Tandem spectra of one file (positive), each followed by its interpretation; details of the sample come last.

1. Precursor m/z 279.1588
149.0232: 100% C8H5O3+
171.0138: 16%
153.0032: 15%
225.0971: 11%
207.0864: 6%
137.0084: 5%
57.0706: 5% C4H9+
150.0267: 5%
Annotation: Likely formula C16H22O4 ([M+H]+, ion C16H23O4+). Likely class: Benzene and substituted derivatives. Retention 31.9 min.
Ranked candidates for C16H22O4 [M+H]+: Dibutyl phthalate, CCCCOC(=O)c1ccccc1C(=O)OCCCC: 0.30 | Diisobutyl phthalate, CC(C)COC(=O)c1ccccc1C(=O)OCC(C)C: 0.11 | other: 0.59

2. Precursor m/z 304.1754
99.0808: 100% C6H11O+
71.0497: 51% C4H7O+
Annotation: Best ion formula, uncertain: C15H30NOS2+. A better scan would help confirm this. Retention 31.9 min.

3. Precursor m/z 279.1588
149.0232: 100% C8H5O3+
171.0137: 19%
153.0032: 13%
225.0969: 13%
207.0864: 7%
57.0706: 5% C4H9+
150.0265: 5%
Annotation: Likely formula C16H22O4 ([M+H]+, ion C16H23O4+). Retention 31.9 min.
Ranked candidates for C16H22O4 [M+H]+: Dibutyl phthalate, CCCCOC(=O)c1ccccc1C(=O)OCCCC: 0.30 | Diisobutyl phthalate, CC(C)COC(=O)c1ccccc1C(=O)OCC(C)C: 0.11 | other: 0.59

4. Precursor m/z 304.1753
99.0808: 100% C6H11O+
71.0497: 55% C4H7O+
Annotation: Best ion formula, uncertain: C15H30NOS2+. A better scan would help confirm this. Retention 31.9 min.

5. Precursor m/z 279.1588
149.0232: 100% C8H5O3+
171.0138: 19%
153.0032: 14%
225.0972: 14%
207.0866: 8%
57.0706: 5% C4H9+
150.0267: 5%
Annotation: Likely formula C16H22O4 ([M+H]+, ion C16H23O4+). Likely class: Benzene and substituted derivatives. Retention 31.9 min.
Ranked candidates for C16H22O4 [M+H]+: Dibutyl phthalate, CCCCOC(=O)c1ccccc1C(=O)OCCCC: 0.30 | Diisobutyl phthalate, CC(C)COC(=O)c1ccccc1C(=O)OCC(C)C: 0.11 | other: 0.59

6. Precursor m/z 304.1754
99.0808: 100% C6H11O+
71.0497: 54% C4H7O+
Annotation: Best ion formula, uncertain: C15H30NOS2+. A better scan would help confirm this. Retention 31.9 min.

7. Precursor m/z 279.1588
149.0232: 100% C8H5O3+
171.0137: 21%
153.0032: 18%
225.0970: 14%
207.0864: 8%
137.0085: 6%
57.0705: 5% C4H9+
150.0267: 5%
155.0189: 4%
Annotation: Likely formula C16H22O4 ([M+H]+, ion C16H23O4+). Likely class: Benzene and substituted derivatives. Retention 31.9 min.
Ranked candidates for C16H22O4 [M+H]+: Dibutyl phthalate, CCCCOC(=O)c1ccccc1C(=O)OCCCC: 0.30 | Diisobutyl phthalate, CC(C)COC(=O)c1ccccc1C(=O)OCC(C)C: 0.11 | other: 0.59

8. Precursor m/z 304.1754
99.0808: 100% C6H11O+
71.0497: 54% C4H7O+
Annotation: Best ion formula, uncertain: C15H30NOS2+. A better scan would help confirm this. Retention 31.9 min.

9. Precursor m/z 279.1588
149.0231: 100% C8H5O3+
171.0137: 18%
225.0970: 13%
153.0031: 12%
207.0865: 7%
57.0705: 5% C4H9+
150.0265: 5%
Annotation: Likely formula C16H22O4 ([M+H]+, ion C16H23O4+). Likely class: Benzene and substituted derivatives. Retention 32.0 min.
Ranked candidates for C16H22O4 [M+H]+: Dibutyl phthalate, CCCCOC(=O)c1ccccc1C(=O)OCCCC: 0.30 | Diisobutyl phthalate, CC(C)COC(=O)c1ccccc1C(=O)OCC(C)C: 0.11 | other: 0.59

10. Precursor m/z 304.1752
99.0807: 100% C6H11O+
71.0497: 48% C4H7O+
Annotation: Best ion formula, uncertain: C15H30NOS2+. A better scan would help confirm this. Retention 32.0 min.

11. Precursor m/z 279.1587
149.0232: 100% C8H5O3+
171.0137: 23%
153.0032: 17%
225.0969: 17%
207.0863: 8%
150.0267: 6%
57.0706: 5% C4H9+
137.0084: 5%
155.0186: 4%
Annotation: Likely formula C16H22O4 ([M+H]+, ion C16H23O4+). Likely class: Benzene and substituted derivatives. Retention 32.0 min.
Ranked candidates for C16H22O4 [M+H]+: Dibutyl phthalate, CCCCOC(=O)c1ccccc1C(=O)OCCCC: 0.30 | Diisobutyl phthalate, CC(C)COC(=O)c1ccccc1C(=O)OCC(C)C: 0.11 | other: 0.59

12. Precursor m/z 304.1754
99.0808: 100% C6H11O+
71.0497: 48% C4H7O+
Annotation: Best ion formula, uncertain: C15H30NOS2+. A better scan would help confirm this. Retention 32.0 min.

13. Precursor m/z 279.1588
149.0232: 100% C8H5O3+
171.0138: 28%
225.0970: 20%
153.0033: 18%
207.0863: 10%
150.0265: 6%
137.0085: 5%
57.0706: 5% C4H9+
155.0186: 5%
209.1022: 4%
Annotation: Likely formula C16H22O4 ([M+H]+, ion C16H23O4+). Likely class: Benzene and substituted derivatives. Retention 32.0 min.
Ranked candidates for C16H22O4 [M+H]+: Dibutyl phthalate, CCCCOC(=O)c1ccccc1C(=O)OCCCC: 0.30 | Diisobutyl phthalate, CC(C)COC(=O)c1ccccc1C(=O)OCC(C)C: 0.11 | other: 0.59

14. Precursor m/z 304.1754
99.0808: 100% C6H11O+
71.0497: 50% C4H7O+
Annotation: Best ion formula, uncertain: C15H30NOS2+. A better scan would help confirm this. Retention 32.0 min.

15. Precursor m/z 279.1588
149.0232: 100% C8H5O3+
171.0138: 28%
225.0970: 20%
153.0033: 19%
207.0864: 11%
155.0187: 6%
57.0705: 6% C4H9+
209.1026: 5%
137.0085: 5%
150.0267: 4%
Annotation: Likely formula C16H22O4 ([M+H]+, ion C16H23O4+). Likely class: Benzene and substituted derivatives. Retention 32.0 min.
Ranked candidates for C16H22O4 [M+H]+: Dibutyl phthalate, CCCCOC(=O)c1ccccc1C(=O)OCCCC: 0.30 | Diisobutyl phthalate, CC(C)COC(=O)c1ccccc1C(=O)OCC(C)C: 0.11 | other: 0.59

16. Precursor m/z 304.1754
99.0808: 100% C6H11O+
71.0497: 51% C4H7O+
Annotation: Best ion formula, uncertain: C15H30NOS2+. A better scan would help confirm this. Retention 32.0 min.

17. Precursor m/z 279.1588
149.0232: 100% C8H5O3+
171.0138: 22%
153.0032: 18%
225.0970: 16%
207.0864: 8%
137.0084: 6%
57.0706: 5% C4H9+
150.0266: 5%
155.0188: 4%
Annotation: Likely formula C16H22O4 ([M+H]+, ion C16H23O4+). Likely class: Benzene and substituted derivatives. Retention 32.0 min.
Ranked candidates for C16H22O4 [M+H]+: Dibutyl phthalate, CCCCOC(=O)c1ccccc1C(=O)OCCCC: 0.30 | Diisobutyl phthalate, CC(C)COC(=O)c1ccccc1C(=O)OCC(C)C: 0.11 | other: 0.59

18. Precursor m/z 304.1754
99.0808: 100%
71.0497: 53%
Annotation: Ranked ion formulas (unconfirmed): C14H26NO6+ (score 0.41, explains 55%); C15H30NOS2+ (score 0.11, explains 62%). By mass alone: 99.0808 C6H11O+, 71.0497 C4H7O+. Retention 32.0 min.

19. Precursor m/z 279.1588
149.0232: 100% C8H5O3+
171.0138: 35%
225.0970: 23%
153.0032: 19%
207.0865: 12%
155.0188: 7%
209.1022: 6%
137.0084: 5%
57.0706: 5% C4H9+
150.0266: 5%
Annotation: Likely formula C16H22O4 ([M+H]+, ion C16H23O4+). Likely class: Benzene and substituted derivatives. Retention 32.0 min.
Ranked candidates for C16H22O4 [M+H]+: Dibutyl phthalate, CCCCOC(=O)c1ccccc1C(=O)OCCCC: 0.30 | Diisobutyl phthalate, CC(C)COC(=O)c1ccccc1C(=O)OCC(C)C: 0.11 | other: 0.59

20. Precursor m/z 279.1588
149.0232: 100% C8H5O3+
171.0138: 33%
225.0971: 25%
153.0032: 24%
207.0864: 12%
209.1022: 7%
137.0081: 7%
155.0189: 7%
150.0264: 6%
57.0705: 5% C4H9+
Annotation: Likely formula C16H22O4 ([M+H]+, ion C16H23O4+). Likely class: Benzene and substituted derivatives. Retention 32.0 min.
Ranked candidates for C16H22O4 [M+H]+: Dibutyl phthalate, CCCCOC(=O)c1ccccc1C(=O)OCCCC: 0.30 | Diisobutyl phthalate, CC(C)COC(=O)c1ccccc1C(=O)OCC(C)C: 0.11 | other: 0.59

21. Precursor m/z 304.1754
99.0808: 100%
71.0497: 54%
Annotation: Ranked ion formulas (unconfirmed): C14H26NO6+ (score 0.39, explains 52%). By mass alone: 99.0808 C6H11O+, 71.0497 C4H7O+. Retention 32.0 min.

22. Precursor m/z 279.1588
149.0232: 100% C8H5O3+
171.0138: 33%
153.0033: 28%
225.0970: 23%
207.0864: 14%
137.0084: 9%
155.0188: 6%
150.0266: 5%
57.0706: 5% C4H9+
209.1022: 5%
Annotation: Likely formula C16H22O4 ([M+H]+, ion C16H23O4+). Likely class: Benzene and substituted derivatives. Retention 32.0 min.
Ranked candidates for C16H22O4 [M+H]+: Dibutyl phthalate, CCCCOC(=O)c1ccccc1C(=O)OCCCC: 0.30 | Diisobutyl phthalate, CC(C)COC(=O)c1ccccc1C(=O)OCC(C)C: 0.11 | other: 0.59

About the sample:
Source given for the study: environmental samples
Method: carboxylic derivatization
Study: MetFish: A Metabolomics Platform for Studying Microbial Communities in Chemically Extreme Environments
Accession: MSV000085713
